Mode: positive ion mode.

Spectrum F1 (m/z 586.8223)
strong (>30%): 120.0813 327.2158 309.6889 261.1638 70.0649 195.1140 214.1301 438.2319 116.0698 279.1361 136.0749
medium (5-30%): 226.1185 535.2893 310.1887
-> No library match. Formula: undetermined. Fragments with one fitting formula: 120.0813 C8H10N+, 116.0698 C5H10NO2+, 70.0649 C4H8N+. It comes off at 3.9 min.

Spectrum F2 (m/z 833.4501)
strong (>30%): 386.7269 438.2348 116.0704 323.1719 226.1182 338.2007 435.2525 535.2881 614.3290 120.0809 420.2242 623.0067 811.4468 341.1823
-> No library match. Formula: undetermined. Fragments with one fitting formula: 120.0809 C8H10N+, 116.0704 C5H10NO2+. It comes off at 3.9 min.

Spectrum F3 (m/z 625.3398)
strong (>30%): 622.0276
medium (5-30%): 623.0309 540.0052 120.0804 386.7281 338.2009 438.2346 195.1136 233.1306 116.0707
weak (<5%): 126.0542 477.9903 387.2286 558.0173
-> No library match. Formula: undetermined. Fragments with one fitting formula: 120.0804 C8H10N+, 116.0707 C5H10NO2+. It comes off at 4.0 min.

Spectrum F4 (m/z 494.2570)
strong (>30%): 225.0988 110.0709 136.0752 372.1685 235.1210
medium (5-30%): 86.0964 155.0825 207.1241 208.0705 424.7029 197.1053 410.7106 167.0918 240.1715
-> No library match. Formula: undetermined. Fragments with one fitting formula: 86.0964 C5H12N+. It comes off at 4.0 min.

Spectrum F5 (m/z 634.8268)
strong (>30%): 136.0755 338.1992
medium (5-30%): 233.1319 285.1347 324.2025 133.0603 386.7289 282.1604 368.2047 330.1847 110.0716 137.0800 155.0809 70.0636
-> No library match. Formula: undetermined. It comes off at 4.0 min.

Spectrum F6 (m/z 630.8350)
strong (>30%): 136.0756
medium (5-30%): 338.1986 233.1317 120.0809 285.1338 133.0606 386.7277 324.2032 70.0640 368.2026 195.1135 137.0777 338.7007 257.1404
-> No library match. Formula: undetermined. Fragments with one fitting formula: 120.0809 C8H10N+, 70.0640 C4H8N+. It comes off at 4.0 min.

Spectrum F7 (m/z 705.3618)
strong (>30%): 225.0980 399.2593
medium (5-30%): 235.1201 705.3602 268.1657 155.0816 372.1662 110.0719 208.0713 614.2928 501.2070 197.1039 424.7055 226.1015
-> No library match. Formula: undetermined. It comes off at 4.0 min.

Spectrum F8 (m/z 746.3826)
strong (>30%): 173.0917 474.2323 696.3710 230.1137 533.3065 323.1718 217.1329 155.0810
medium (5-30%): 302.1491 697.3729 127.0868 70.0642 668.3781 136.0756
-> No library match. Formula: undetermined. Fragments with one fitting formula: 173.0917 C7H13N2O3+, 70.0642 C4H8N+. It comes off at 4.0 min.

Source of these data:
Source: Homo sapiens
Instrument: maXis
Preparation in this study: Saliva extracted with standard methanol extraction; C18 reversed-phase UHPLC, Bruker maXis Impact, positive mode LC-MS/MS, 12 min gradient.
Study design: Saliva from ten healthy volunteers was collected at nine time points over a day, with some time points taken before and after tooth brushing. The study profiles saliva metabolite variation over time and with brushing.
Run details: extract: methanol; time: time point 8; material: saliva; treatment: before tooth brushing
Study: SEED - Saliva Metabolomics
Repository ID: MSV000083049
